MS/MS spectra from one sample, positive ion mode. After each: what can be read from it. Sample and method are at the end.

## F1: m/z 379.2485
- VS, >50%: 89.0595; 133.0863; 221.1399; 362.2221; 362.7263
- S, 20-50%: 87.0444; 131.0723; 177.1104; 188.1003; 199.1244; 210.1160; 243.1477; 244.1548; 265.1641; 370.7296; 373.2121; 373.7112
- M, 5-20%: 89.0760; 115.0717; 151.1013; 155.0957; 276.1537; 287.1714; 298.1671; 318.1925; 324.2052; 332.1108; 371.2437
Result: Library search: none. No formula scored well. Losses from the precursor: NH3 to 362.2221. Fragments with one fitting formula: 89.0595 C4H9O2+, 87.0444 C4H7O2+. Possible markers: 89.0595 (polyethylene glycol unit). Observed at 3.1 min.

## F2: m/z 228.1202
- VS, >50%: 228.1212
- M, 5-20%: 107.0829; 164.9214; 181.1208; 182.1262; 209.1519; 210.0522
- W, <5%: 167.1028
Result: Ion formula probably C11H18NO4+. A better scan would help confirm this. Observed at 3.1 min.

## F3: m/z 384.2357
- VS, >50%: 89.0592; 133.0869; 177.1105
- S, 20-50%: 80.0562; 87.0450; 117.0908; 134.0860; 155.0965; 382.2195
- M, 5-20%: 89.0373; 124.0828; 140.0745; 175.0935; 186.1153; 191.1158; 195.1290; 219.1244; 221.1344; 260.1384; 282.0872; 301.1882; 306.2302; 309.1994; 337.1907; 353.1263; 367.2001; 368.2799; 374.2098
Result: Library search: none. No formula scored well. Fragments with one fitting formula: 89.0592 C4H9O2+, 87.0450 C4H7O2+. Possible markers: 89.0592 (polyethylene glycol unit). Observed at 3.2 min.

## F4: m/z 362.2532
- VS, >50%: 326.2299 [C18H32NO4+ (loss of 2 H2O)]
- S, 20-50%: 97.1026 [C7H13+]; 111.0790 [C7H11O+]; 113.0252; 121.1001 [C9H13+]; 163.0759 [C10H11O2+]; 168.1471; 183.1375 [C11H19O2+]; 185.0952 [C13H13O+]; 269.2185; 298.1590; 308.2331; 343.2314; 344.2436 [C18H34NO5+ (loss of H2O)]; 360.2372
- M, 5-20%: 109.1035; 133.0777; 152.0571; 172.0983 [C8H14NO3+]; 223.1696; 249.1868 [C16H25O2+]; 264.1853; 283.1069; 296.2184 [C17H30NO3+ (loss of CH6O3)]; 299.2682; 345.1697; 347.0876; 356.1517
Result: Ion formula probably C18H36NO6+. Estimated probability 0.58. Observed at 3.2 min.

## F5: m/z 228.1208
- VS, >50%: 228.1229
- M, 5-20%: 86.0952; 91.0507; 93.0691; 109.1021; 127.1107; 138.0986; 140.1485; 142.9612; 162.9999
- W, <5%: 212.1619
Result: Ion formula probably C11H18NO4+. A better scan would help confirm this. Observed at 3.2 min.

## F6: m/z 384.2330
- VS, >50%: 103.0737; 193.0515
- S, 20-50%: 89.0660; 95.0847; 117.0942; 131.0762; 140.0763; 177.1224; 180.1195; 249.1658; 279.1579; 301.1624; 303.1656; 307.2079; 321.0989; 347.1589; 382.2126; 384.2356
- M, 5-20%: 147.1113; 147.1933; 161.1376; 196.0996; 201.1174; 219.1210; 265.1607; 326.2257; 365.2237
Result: Ion formula probably C18H35NNaO6+. This ion alone may not settle the call. Observed at 3.2 min.

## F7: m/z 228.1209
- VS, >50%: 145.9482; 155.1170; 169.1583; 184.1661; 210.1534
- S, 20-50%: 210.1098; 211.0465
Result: Ion formula probably C11H18NO4+. A better scan would help confirm this. Observed at 3.2 min.

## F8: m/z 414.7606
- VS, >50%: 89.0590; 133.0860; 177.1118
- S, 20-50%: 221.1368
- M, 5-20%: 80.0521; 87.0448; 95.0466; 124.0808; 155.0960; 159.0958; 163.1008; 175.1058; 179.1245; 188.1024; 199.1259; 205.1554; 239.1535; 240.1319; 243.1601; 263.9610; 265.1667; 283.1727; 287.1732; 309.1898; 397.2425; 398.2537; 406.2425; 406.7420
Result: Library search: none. No formula scored well. Fragments with one fitting formula: 89.0590 C4H9O2+, 87.0448 C4H7O2+. Possible markers: 89.0590 (polyethylene glycol unit). Observed at 3.2 min.

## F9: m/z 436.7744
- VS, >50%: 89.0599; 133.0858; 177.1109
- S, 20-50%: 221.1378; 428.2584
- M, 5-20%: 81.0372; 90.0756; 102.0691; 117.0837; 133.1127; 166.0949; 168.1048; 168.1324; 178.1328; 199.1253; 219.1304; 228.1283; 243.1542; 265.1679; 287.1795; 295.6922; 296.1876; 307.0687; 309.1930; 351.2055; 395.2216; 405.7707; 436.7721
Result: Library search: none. No formula scored well. Fragments with one fitting formula: 89.0599 C4H9O2+. Possible markers: 89.0599 (polyethylene glycol unit). Observed at 3.3 min.

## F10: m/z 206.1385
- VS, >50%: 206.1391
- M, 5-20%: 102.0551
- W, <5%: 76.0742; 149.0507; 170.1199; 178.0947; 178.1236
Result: Tentatively Dexpanthenol, CC(C)(CO)C(O)C(=O)NCCCO or a related isomer (C9H19NO4, [M+H]+). Observed at 3.3 min.

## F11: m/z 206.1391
- VS, >50%: 206.1382 [C9H20NO4+ (precursor)]
- M, 5-20%: 102.0563 [C4H8NO2+]; 178.1181; 188.1299 [C9H18NO3+ (loss of H2O)]
- W, <5%: 113.0572; 152.1098; 170.1163 [C9H16NO2+ (loss of 2 H2O)]; 176.1228; 179.1183; 187.0744; 189.0974
Result: Tentatively Dexpanthenol, CC(C)(CO)C(O)C(=O)NCCCO (C9H19NO4, [M+H]+). Estimated probability 0.61. Observed at 3.3 min.
Possible structures for C9H19NO4 [M+H]+ (probability): Dexpanthenol, CC(C)(CO)C(O)C(=O)NCCCO: 61%; 2-propylazepane-3,4,5,6-tetrol, CCCC1NCC(O)C(O)C(O)C1O: 4%; 2-(hydroxymethyl)-6-propylpiperidine-3,4,5-triol, CCCC1NC(CO)C(O)C(O)C1O: 4%; something else: 31%

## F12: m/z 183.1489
- VS, >50%: 156.1386 [C9H18NO+ (loss of HCN)]; 183.1491 [C10H19N2O+ (precursor)]
- M, 5-20%: 141.9610; 142.9534; 159.9694; 161.1004
- W, <5%: 75.0258; 95.0882; 97.9715; 113.9623; 115.9782; 125.9879; 142.0671; 143.0902; 165.0526; 167.1026
Result: Ion C10H19N2O+, likely [M+H]+ of C10H18N2O; structure open. A better scan would help confirm this. Estimated probability 0.82. Observed at 3.3 min.

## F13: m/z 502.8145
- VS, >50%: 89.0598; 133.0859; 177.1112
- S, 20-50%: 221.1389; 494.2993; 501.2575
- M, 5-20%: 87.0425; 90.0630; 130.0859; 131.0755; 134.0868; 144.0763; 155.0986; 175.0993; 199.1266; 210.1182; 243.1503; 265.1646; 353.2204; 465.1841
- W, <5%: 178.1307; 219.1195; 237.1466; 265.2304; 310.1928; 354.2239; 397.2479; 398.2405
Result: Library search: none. No formula scored well. Fragments with one fitting formula: 89.0598 C4H9O2+, 87.0425 C4H7O2+. Possible markers: 89.0598 (polyethylene glycol unit). Observed at 3.4 min.

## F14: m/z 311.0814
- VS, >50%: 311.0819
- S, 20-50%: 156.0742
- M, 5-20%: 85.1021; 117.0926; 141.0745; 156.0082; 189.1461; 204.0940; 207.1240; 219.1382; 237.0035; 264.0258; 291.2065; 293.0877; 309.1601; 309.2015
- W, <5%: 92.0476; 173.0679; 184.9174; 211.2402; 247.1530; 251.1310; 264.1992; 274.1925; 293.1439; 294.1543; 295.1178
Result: Ion formula probably C12H15N4O4S+. Observed at 3.5 min.

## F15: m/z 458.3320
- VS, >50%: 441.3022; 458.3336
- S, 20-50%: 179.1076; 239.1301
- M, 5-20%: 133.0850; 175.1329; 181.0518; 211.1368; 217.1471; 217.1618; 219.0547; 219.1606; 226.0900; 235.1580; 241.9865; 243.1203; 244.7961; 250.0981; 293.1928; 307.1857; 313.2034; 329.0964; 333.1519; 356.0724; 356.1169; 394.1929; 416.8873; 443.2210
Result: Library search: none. No formula scored well. Losses from the precursor: NH3 to 441.3022. Observed at 3.5 min.

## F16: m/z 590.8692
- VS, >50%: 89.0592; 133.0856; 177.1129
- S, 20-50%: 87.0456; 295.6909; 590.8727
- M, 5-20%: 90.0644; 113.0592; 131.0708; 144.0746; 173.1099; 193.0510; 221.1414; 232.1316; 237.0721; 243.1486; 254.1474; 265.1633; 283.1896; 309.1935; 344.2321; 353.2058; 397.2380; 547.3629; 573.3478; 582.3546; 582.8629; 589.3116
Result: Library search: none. No formula scored well. Fragments with one fitting formula: 89.0592 C4H9O2+, 87.0456 C4H7O2+. Possible markers: 89.0592 (polyethylene glycol unit). Observed at 3.5 min.

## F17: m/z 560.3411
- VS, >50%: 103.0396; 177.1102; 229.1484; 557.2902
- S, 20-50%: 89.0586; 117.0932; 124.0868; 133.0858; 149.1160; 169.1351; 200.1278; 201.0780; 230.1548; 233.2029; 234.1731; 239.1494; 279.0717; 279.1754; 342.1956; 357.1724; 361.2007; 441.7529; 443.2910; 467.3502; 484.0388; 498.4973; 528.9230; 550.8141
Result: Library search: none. No formula scored well. Fragments with one fitting formula: 169.1351 C9H17N2O+, 149.1160 C7H17O3+, 89.0586 C4H9O2+. Possible markers: 89.0586 (polyethylene glycol unit). Observed at 3.6 min.

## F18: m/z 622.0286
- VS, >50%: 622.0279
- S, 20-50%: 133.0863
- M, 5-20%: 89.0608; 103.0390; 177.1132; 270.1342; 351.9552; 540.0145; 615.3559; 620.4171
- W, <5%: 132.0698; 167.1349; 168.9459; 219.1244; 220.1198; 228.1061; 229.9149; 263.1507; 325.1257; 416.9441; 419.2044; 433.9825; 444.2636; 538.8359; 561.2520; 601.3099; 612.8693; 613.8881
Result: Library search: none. No formula scored well. Fragments with one fitting formula: 89.0608 C4H9O2+. Possible markers: 89.0608 (polyethylene glycol unit). Observed at 3.6 min.

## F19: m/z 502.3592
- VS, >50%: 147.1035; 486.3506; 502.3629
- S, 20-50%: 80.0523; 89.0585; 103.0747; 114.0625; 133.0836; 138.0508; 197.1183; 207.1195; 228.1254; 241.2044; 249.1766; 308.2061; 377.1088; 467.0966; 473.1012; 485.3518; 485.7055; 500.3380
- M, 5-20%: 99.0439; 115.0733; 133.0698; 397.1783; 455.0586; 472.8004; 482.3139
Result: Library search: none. No formula scored well. Fragments with one fitting formula: 89.0585 C4H9O2+. Possible markers: 89.0585 (polyethylene glycol unit). Observed at 3.6 min.

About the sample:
Sample origin: Homo sapiens
Instrument: maXis
Preparation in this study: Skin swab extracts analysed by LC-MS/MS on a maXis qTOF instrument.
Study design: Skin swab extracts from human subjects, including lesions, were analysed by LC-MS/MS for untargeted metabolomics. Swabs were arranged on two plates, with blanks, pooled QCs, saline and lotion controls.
Material: skin swab extract
Project: skin swabs
MassIVE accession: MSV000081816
